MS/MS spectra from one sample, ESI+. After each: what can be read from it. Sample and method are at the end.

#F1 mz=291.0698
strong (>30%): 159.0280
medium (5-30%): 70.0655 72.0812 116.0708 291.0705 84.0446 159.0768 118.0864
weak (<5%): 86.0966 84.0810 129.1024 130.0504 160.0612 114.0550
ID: Neutral losses: C5H8O4 to 159.0280. Tentatively Inosine, O=c1nc[nH]c2c1ncn2C1OC(CO)C(O)C1O or a related isomer (C10H12N4O5, [M+Na]+). Confidence 0.60. Elutes at 0.4 min.
Structure candidates for C10H12N4O5 [M+Na]+, most likely first: Inosine, O=c1nc[nH]c2c1ncn2C1OC(CO)C(O)C1O 0.41 | O=C1N=CN=C2C1C=NN2C1OC(CO)C(O)C1O 0.04 | 2-(hydroxymethyl)-5-(7H-purin-6-yloxy)oxolane-3,4-diol, OCC1OC(Oc2ncnc3nc[nH]c23)C(O)C1O 0.03 | not listed 0.52

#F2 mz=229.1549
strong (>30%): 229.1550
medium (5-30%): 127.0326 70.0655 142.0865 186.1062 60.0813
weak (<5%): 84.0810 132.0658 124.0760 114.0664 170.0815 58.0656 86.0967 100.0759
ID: Composition C11H21N2O3+; not identified further. Class: Carboxylic acids and derivatives. Confidence 0.99. Elutes at 0.3 min.
Structure candidates for C11H20N2O3 [M]+, most likely first: Tmap, CC(C(=O)N1CCCC1C(=O)[O-])[N+](C)(C)C 0.30 | not listed 0.70

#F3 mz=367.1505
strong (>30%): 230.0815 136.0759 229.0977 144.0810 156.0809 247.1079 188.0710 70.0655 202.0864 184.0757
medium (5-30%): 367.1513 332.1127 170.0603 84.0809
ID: Neutral losses: H2O + NH3 to 332.1127. Small ions: 156.0809 C11H10N+, 144.0810 C10H10N+, 136.0759 C8H10NO+, 84.0809 C5H10N+, 70.0655 C4H8N+. Formula candidates: C17H23N2O7+, score 0.87. If right, neutral C17H22N2O7, [M+H]+. Elutes at 0.5 min.

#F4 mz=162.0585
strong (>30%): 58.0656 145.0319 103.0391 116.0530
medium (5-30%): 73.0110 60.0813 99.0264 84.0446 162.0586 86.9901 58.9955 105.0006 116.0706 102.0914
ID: Neutral losses: NH3 to 145.0319, CH2O2 to 116.0530. C6H12NO2S+; most likely C6H11NO2S as [M+H]+. No structure assigned. Confidence 0.87. Elutes at 0.4 min.
Structure candidates for C6H11NO2S [M+H]+, most likely first: CC1(C)NC(C(=O)O)CS1 0.13 | 2-ethyl-1,3-thiazolidine-4-carboxylic acid, CCC1NC(C(=O)O)CS1 0.12 | not listed 0.75

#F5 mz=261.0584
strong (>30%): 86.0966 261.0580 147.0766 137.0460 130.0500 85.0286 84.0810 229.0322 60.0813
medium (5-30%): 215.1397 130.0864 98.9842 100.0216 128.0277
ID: Neutral losses: CH4O to 229.0322. Small ions: 137.0460 C5H5N4O+, 130.0500 C5H8NO3+, 85.0286 C4H5O2+, 60.0813 C3H10N+. Elutes at 0.3 min.

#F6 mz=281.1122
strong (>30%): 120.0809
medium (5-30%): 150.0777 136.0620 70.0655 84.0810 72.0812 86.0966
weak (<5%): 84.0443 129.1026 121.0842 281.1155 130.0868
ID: Likely H-phe-asp-oh, NC(Cc1ccccc1)C(=O)NC(CC(=O)O)C(=O)O or a close isomer (C13H16N2O5, [M+H]+). Confidence 0.72. Elutes at 0.5 min.
Structure candidates for C13H16N2O5 [M+H]+, most likely first: H-phe-asp-oh, NC(Cc1ccccc1)C(=O)NC(CC(=O)O)C(=O)O 0.72 | not listed 0.28

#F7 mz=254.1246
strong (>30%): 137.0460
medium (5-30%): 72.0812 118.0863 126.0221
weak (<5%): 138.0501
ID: Best ion formula, uncertain: C10H16N5O3+. Confidence 0.71. Elutes at 0.3 min.
Structure candidates for C10H12N4O3 [M+NH4]+, most likely first: Didanosine, O=c1nc[nH]c2c1ncn2C1CCC(CO)O1 0.30 | not listed 0.70

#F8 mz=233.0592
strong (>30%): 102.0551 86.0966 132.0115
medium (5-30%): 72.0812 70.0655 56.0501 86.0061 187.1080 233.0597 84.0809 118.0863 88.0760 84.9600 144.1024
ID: Best ion formula, uncertain: C8H13N2O4S+. Confidence 0.54. Elutes at 0.4 min.
Structure candidates for C8H12N2O4S [M+H]+, most likely first: NC(CCOC(=O)C1CSC=N1)C(=O)O (in silico) 0.11 | not listed 0.89

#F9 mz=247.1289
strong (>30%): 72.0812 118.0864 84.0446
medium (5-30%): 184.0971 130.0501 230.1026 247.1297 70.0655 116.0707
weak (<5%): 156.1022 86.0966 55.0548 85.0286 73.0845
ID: Neutral losses: NH3 to 230.1026, C5H7NO3 to 118.0864. Likely gamma-glutamylvaline, CC(C)C(NC(=O)CCC(N)C(=O)O)C(=O)O (C10H18N2O5, [M+H]+). Confidence 0.70. Elutes at 0.4 min.
Structure candidates for C10H18N2O5 [M+H]+, most likely first: gamma-glutamylvaline, CC(C)C(NC(=O)CCC(N)C(=O)O)C(=O)O 0.70 | 2-amino-5-[[(1S)-1-carboxybutyl]amino]-5-oxopentanoic acid, CCCC(NC(=O)CCC(N)C(=O)O)C(=O)O 0.04 | not listed 0.26

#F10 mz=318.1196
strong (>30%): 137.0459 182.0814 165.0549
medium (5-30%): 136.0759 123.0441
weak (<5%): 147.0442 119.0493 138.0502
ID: Small ions: 136.0759 C8H10NO+, 123.0441 C7H7O2+. Formula candidates: C14H24NO3S2+, score 0.74; C14H16N5O4+, score 0.26. If right, neutral C14H23NO3S2, [M+H]+. Elutes at 0.3 min.

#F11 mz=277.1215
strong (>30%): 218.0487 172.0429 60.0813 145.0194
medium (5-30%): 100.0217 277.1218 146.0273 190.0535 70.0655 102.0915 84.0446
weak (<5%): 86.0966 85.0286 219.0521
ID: Neutral losses: C3H9N to 218.0487. Small ions: 102.0915 C5H12NO+, 84.0446 C4H6NO+, 70.0655 C4H8N+, 60.0813 C3H10N+. Formula candidates: C11H21N2O4S+, score 0.63. If right, neutral C11H20N2O4S, [M+H]+. Elutes at 0.4 min.

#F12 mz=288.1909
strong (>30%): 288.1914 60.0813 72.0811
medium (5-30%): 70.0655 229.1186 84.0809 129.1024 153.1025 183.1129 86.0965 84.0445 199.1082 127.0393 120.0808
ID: Neutral losses: C3H9N to 229.1186. C13H26N3O4+; most likely C13H25N3O4 as [M+H]+. No structure assigned. A better scan would help confirm this. Confidence 0.75. Elutes at 0.5 min.
Structure candidates for C13H25N3O4 [M+H]+, most likely first: Val-Val-Ala, CC(NC(=O)C(NC(=O)C(N)C(C)C)C(C)C)C(=O)O 0.19 | Val-Ala-Val, CC(NC(=O)C(N)C(C)C)C(=O)NC(C(=O)O)C(C)C 0.05 | not listed 0.76

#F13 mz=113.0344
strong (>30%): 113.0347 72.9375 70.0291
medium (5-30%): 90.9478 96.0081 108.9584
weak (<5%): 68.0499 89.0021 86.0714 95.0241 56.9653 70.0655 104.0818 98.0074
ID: Neutral losses: NH3 to 96.0081, HNCO to 70.0291. Likely Uracil, O=c1cc[nH]c(=O)[nH]1 (C4H4N2O2, [M+H]+). Elutes at 0.4 min.

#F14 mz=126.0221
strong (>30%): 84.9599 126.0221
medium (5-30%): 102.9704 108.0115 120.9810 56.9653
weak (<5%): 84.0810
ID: Neutral losses: H2O to 108.0115. Taurine, NCCS(=O)(=O)O; C2H7NO3S, [M+H]+. No standard was run. Much of the strong signal is not assigned to this ion. Elutes at 0.4 min.

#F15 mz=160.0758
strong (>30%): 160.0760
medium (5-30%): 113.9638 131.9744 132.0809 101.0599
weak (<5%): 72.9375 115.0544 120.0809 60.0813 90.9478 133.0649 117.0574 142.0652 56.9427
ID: Neutral losses: CO to 132.0809, CH3NO to 115.0544. Composition C10H10NO+; not identified further. Elutes at 0.5 min.
